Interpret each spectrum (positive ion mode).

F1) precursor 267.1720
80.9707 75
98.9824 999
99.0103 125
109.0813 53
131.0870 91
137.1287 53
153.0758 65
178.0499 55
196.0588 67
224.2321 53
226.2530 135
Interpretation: Likely formula C12H27O4P ([M+H]+, ion C12H28O4P+). Class: Organic phosphoric acids and derivatives. Estimated probability 0.85. tR 377 s.
Ranked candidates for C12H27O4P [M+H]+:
  Triisobutyl phosphate, CC(C)COP(=O)(OCC(C)C)OCC(C)C 0.13
  Tributyl phosphate, CCCCOP(=O)(OCCCC)OCCCC 0.06
  not listed 0.81
Assigned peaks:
  98.9824: H4O4P+

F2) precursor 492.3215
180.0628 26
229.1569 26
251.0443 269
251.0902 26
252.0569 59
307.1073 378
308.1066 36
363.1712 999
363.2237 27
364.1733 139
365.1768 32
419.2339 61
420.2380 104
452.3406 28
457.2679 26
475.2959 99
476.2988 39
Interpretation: Tentatively bis(2,4-ditert-butylphenyl) hydrogen phosphate, CC(C)(C)c1ccc(OP(=O)(O)Oc2ccc(C(C)(C)C)cc2C(C)(C)C)c(C(C)(C)C)c1 (C28H43O4P, [M+NH4]+). Class: Organic phosphoric acids and derivatives. Estimated probability 0.62. tR 404 s.
Ranked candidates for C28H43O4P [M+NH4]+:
  bis(2,4-ditert-butylphenyl) hydrogen phosphate, CC(C)(C)c1ccc(OP(=O)(O)Oc2ccc(C(C)(C)C)cc2C(C)(C)C)c(C(C)(C)C)c1 0.62
  bis(2,6-ditert-butylphenyl) hydrogen phosphate, CC(C)(C)c1cccc(C(C)(C)C)c1OP(=O)(O)Oc1c(C(C)(C)C)cccc1C(C)(C)C 0.04
  bis(3,5-ditert-butylphenyl) hydrogen phosphate, CC(C)(C)c1cc(OP(=O)(O)Oc2cc(C(C)(C)C)cc(C(C)(C)C)c2)cc(C(C)(C)C)c1 0.03
  not listed 0.31
Assigned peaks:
  251.0443: C12H12O4P+
  307.1073: C16H20O4P+
  363.1712: C20H28O4P+
  419.2339: C24H36O4P+
  475.2959: C28H44O4P+

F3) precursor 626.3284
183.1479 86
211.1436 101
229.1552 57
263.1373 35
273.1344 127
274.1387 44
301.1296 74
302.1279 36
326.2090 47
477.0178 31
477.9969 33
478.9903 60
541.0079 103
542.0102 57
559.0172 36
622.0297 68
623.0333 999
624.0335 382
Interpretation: Likely formula C31H43N7O7 ([M+H]+, ion C31H44N7O7+). Much of the strong signal is not assigned to this ion. tR 361 s.

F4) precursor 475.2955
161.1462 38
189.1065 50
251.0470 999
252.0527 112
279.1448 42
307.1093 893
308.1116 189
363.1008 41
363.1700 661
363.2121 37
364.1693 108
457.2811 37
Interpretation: Likely formula C28H43O4P ([M+H]+, ion C28H44O4P+). Class: Organic phosphoric acids and derivatives. Estimated probability 0.89. tR 404 s.
Ranked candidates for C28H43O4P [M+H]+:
  bis(2,4-ditert-butylphenyl) hydrogen phosphate, CC(C)(C)c1ccc(OP(=O)(O)Oc2ccc(C(C)(C)C)cc2C(C)(C)C)c(C(C)(C)C)c1 0.30
  bis(2,6-ditert-butylphenyl) hydrogen phosphate, CC(C)(C)c1cccc(C(C)(C)C)c1OP(=O)(O)Oc1c(C(C)(C)C)cccc1C(C)(C)C 0.07
  CC(C)(C)CC(C)(C)c1ccc(OP(=O)(O)Oc2ccc(C(C)(C)CC(C)(C)C)cc2)cc1 0.04
  bis(3,5-ditert-butylphenyl) hydrogen phosphate, CC(C)(C)c1cc(OP(=O)(O)Oc2cc(C(C)(C)C)cc(C(C)(C)C)c2)cc(C(C)(C)C)c1 0.03
  not listed 0.56
Assigned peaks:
  307.1093: C16H20O4P+
  363.1700: C20H28O4P+

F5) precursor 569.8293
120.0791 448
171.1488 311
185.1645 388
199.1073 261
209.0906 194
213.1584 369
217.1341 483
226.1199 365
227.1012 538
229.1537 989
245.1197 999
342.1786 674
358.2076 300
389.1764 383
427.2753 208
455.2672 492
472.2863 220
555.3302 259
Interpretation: Not annotated. tR 315 s.

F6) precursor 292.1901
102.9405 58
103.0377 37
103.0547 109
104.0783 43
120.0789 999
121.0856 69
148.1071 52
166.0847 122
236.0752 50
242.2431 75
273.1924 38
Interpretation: Tentatively Phe-C8:0, CCCCCCCC(=O)NC(Cc1ccccc1)C(=O)O (C17H25NO3, [M+H]+). Class: Carboxylic acids and derivatives. Estimated probability 0.60. tR 369 s.
Ranked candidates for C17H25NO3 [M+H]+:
  Phe-C8:0, CCCCCCCC(=O)NC(Cc1ccccc1)C(=O)O 0.60
  not listed 0.40
Assigned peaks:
  103.0547: C8H7+
  120.0789: C8H10N+
  121.0856: C5H13O3+
  166.0847: C9H12NO2+

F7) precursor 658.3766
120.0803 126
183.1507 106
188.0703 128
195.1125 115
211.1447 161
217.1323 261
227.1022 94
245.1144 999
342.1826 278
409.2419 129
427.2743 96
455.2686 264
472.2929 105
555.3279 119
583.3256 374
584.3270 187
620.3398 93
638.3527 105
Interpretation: Low-mass fragments fit 120.0803 C8H10N+. tR 338 s.

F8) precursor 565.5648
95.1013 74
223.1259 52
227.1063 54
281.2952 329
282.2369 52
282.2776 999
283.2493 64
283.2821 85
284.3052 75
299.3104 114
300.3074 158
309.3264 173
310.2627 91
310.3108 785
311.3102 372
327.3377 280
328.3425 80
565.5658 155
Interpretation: [M+H]+ of C36H72N2O2; probably N-[2-(hexadecanoylamino)ethyl]octadecanamide, CCCCCCCCCCCCCCCCCC(=O)NCCNC(=O)CCCCCCCCCCCCCCC or a near isomer. Estimated probability 0.71. tR 392 s.
Ranked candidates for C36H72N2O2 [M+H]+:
  N-[2-(hexadecanoylamino)ethyl]octadecanamide, CCCCCCCCCCCCCCCCCC(=O)NCCNC(=O)CCCCCCCCCCCCCCC 0.71
  not listed 0.29
Assigned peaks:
  281.2952: C18H37N2+
  282.2776: C18H36NO+
  309.3264: C20H41N2+
  310.3108: C20H40NO+
  327.3377: C20H43N2O+
  565.5658: C36H73N2O2+ precursor

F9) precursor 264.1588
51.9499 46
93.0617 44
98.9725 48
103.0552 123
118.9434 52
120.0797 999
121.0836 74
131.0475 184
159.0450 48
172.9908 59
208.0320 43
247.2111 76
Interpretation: Likely formula C15H21NO3 ([M+H]+, ion C15H22NO3+). Class: Carboxylic acids and derivatives. A better scan would help confirm this. Estimated probability 0.92. tR 357 s.
Ranked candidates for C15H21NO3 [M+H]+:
  Phe-C6:0, CCCCCC(=O)NC(Cc1ccccc1)C(=O)O 0.12
  not listed 0.88
Assigned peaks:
  120.0797: C8H10N+
  131.0475: C9H7O+

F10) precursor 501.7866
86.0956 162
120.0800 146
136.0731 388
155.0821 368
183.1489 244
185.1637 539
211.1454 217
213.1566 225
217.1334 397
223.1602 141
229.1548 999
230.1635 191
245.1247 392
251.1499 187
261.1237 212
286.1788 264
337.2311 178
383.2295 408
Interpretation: Low-mass fragments fit 120.0800 C8H10N+, 86.0956 C5H12N+. tR 318 s.

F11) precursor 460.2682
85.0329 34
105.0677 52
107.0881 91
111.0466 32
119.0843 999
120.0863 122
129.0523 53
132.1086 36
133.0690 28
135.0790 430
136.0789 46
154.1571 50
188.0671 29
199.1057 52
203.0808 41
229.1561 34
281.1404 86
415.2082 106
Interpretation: Ion formula C26H38NO6+; adduct and structure open. A better scan would help confirm this. Estimated probability 0.95. tR 369 s.
Assigned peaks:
  119.0843: C9H11+
  135.0790: C9H11O+
  154.1571: C10H20N+
  415.2082: C24H31O6+

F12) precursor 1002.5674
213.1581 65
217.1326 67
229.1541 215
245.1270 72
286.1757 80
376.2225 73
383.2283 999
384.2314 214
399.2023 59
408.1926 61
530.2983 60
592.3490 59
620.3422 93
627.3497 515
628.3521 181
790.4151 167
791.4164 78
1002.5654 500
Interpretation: Likely formula C52H75N9O11 ([M+H]+, ion C52H76N9O11+). Estimated probability 0.88. tR 316 s.
Assigned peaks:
  213.1581: C11H21N2O2+
  217.1326: C13H17N2O+
  229.1541: C11H21N2O3+
  245.1270: C14H17N2O2+
  1002.5654: C52H76N9O11+ precursor

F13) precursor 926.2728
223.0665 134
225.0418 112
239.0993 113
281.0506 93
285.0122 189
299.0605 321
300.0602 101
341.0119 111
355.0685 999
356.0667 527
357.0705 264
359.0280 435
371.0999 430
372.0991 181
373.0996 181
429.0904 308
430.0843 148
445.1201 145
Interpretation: Reads as siloxane background ion. Estimated probability 0.95. tR 413 s.

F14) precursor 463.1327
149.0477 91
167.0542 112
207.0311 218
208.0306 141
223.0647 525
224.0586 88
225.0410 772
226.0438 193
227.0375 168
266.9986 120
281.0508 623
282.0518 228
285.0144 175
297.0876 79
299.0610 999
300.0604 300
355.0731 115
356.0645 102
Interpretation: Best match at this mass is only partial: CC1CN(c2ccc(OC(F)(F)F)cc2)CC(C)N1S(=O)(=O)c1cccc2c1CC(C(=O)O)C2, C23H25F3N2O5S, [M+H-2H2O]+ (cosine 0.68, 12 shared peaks). tR 388 s.

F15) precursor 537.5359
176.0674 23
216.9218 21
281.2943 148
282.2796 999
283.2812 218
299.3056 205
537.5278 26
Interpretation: [M+H]+ of C34H68N2O2; a weak lead is N-[2-(hexadecanoylamino)ethyl]hexadecanamide, CCCCCCCCCCCCCCCC(=O)NCCNC(=O)CCCCCCCCCCCCCCC or something close to it. A better scan would help confirm this. Estimated probability 0.70. tR 419 s.
Ranked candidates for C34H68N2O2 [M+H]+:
  N-[2-(hexadecanoylamino)ethyl]hexadecanamide, CCCCCCCCCCCCCCCC(=O)NCCNC(=O)CCCCCCCCCCCCCCC 0.70
  not listed 0.30
Assigned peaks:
  281.2943: C18H37N2+
  282.2796: C18H36NO+
  299.3056: C18H39N2O+
  537.5278: C34H69N2O2+ precursor

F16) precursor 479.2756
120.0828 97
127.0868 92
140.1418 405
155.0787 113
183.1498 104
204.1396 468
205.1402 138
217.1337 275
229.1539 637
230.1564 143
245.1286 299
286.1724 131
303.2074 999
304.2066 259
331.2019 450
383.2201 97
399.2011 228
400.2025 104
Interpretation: Low-mass fragments fit 140.1418 C9H18N+, 127.0868 C6H11N2O+. tR 357 s.

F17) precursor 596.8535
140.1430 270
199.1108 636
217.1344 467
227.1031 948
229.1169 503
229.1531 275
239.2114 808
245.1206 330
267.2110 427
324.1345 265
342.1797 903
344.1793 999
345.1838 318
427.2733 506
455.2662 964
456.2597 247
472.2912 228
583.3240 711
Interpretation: Low-mass fragments fit 140.1430 C9H18N+. tR 359 s.

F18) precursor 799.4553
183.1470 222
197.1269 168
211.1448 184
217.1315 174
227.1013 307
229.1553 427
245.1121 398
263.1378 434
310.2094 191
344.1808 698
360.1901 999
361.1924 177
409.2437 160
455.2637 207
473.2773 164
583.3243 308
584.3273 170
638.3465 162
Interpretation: Not annotated. tR 355 s.

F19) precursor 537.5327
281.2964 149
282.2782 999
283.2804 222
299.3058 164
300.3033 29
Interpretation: [M+H]+ of C34H68N2O2; a weak lead is N-[2-(hexadecanoylamino)ethyl]hexadecanamide, CCCCCCCCCCCCCCCC(=O)NCCNC(=O)CCCCCCCCCCCCCCC or something close to it. Class: Fatty Acyls. Estimated probability 0.68. tR 385 s.
Ranked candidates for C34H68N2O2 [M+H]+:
  N-[2-(hexadecanoylamino)ethyl]hexadecanamide, CCCCCCCCCCCCCCCC(=O)NCCNC(=O)CCCCCCCCCCCCCCC 0.68
  not listed 0.32
Assigned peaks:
  282.2782: C18H36NO+
  299.3058: C18H39N2O+

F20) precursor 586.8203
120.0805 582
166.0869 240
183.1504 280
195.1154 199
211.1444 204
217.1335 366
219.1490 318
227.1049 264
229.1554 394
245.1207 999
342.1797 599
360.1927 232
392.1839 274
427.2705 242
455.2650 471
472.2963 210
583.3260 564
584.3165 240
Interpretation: Low-mass fragments fit 120.0805 C8H10N+. tR 322 s.

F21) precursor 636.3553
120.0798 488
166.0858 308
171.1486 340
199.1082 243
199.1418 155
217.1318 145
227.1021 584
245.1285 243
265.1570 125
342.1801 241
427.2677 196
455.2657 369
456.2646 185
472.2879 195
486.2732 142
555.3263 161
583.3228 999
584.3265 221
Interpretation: Ion formula probably C30H54NO13+. The call may need more than this one scan. tR 331 s.

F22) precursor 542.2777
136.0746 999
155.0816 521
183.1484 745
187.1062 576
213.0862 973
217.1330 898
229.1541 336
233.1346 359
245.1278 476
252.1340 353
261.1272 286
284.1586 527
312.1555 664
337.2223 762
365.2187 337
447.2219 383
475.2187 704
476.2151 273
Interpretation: Unknown. tR 354 s.

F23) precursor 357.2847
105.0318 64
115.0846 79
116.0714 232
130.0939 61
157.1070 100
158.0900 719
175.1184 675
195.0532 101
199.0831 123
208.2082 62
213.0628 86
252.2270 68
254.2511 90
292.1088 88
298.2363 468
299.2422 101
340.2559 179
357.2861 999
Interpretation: Ion formula C18H37N4O3+; adduct and structure open. Estimated probability 0.99. tR 359 s.
Assigned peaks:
  115.0846: C5H11N2O+
  116.0714: C5H10NO2+
  157.1070: C6H13N4O+
  175.1184: C6H15N4O2+
  298.2363: C17H32NO3+
  340.2559: C18H34N3O3+
  357.2861: C18H37N4O3+ precursor

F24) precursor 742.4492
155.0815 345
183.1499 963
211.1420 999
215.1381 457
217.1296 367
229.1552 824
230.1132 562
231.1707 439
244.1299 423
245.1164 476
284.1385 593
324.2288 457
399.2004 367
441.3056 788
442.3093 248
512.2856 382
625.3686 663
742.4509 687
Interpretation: [M+H]+ of C38H59N7O8; a weak lead is CCC(C)C(NC(=O)C(NC(=O)C1CCCN1C(=O)C(Cc1ccccc1)NC(=O)C1CCCN1C(=O)CN)C(C)CC)C(=O)NC(C(=O)O)C(C)C or something close to it. Class: Polypeptides. Estimated probability 0.52. tR 314 s.
Ranked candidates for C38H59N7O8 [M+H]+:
  CCC(C)C(NC(=O)C(NC(=O)C1CCCN1C(=O)C(Cc1ccccc1)NC(=O)C1CCCN1C(=O)CN)C(C)CC)C(=O)NC(C(=O)O)C(C)C 0.23
  CCC(C)C(NC(=O)C1CCCN1C(=O)C(Cc1ccccc1)NC(=O)C1CCCN1C(=O)CN)C(=O)NC(CC(C)C)C(=O)NC(C(=O)O)C(C)C 0.16
  not listed 0.61
Assigned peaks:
  155.0815: C7H11N2O2+
  183.1499: C10H19N2O+
  211.1420: C11H19N2O2+
  215.1381: C10H19N2O3+
  229.1552: C11H21N2O3+
  231.1707: C11H23N2O3+
  245.1164: C15H17O3+
  284.1385: C16H18N3O2+
  512.2856: C27H38N5O5+
  742.4509: C38H60N7O8+ precursor

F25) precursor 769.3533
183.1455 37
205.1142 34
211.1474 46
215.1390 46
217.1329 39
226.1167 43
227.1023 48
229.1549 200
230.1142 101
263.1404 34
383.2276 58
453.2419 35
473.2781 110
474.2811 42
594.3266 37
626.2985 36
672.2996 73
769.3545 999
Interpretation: Likely formula C39H50N6O9 ([M+Na]+, ion C39H50N6NaO9+). Class: Polypeptides. Another ion of the same compound would help confirm this. Estimated probability 0.88. tR 321 s.
Assigned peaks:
  183.1455: C8H20N2NaO+
  211.1474: C16H19+
  217.1329: C13H17N2O+
  769.3545: C39H50N6NaO9+ precursor

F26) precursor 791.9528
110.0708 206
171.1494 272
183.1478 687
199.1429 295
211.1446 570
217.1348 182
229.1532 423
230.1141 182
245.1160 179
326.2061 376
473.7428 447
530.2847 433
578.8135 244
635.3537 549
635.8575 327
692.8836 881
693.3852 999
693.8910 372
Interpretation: Low-mass fragments fit 171.1494 C9H19N2O+. tR 321 s.

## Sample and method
Source: Staphylococcus aureus
Instrument: impact
Time: 3.0 h
Medium: CA-MHB
Strain: LAC
Method: positive polarity, MS2
Project: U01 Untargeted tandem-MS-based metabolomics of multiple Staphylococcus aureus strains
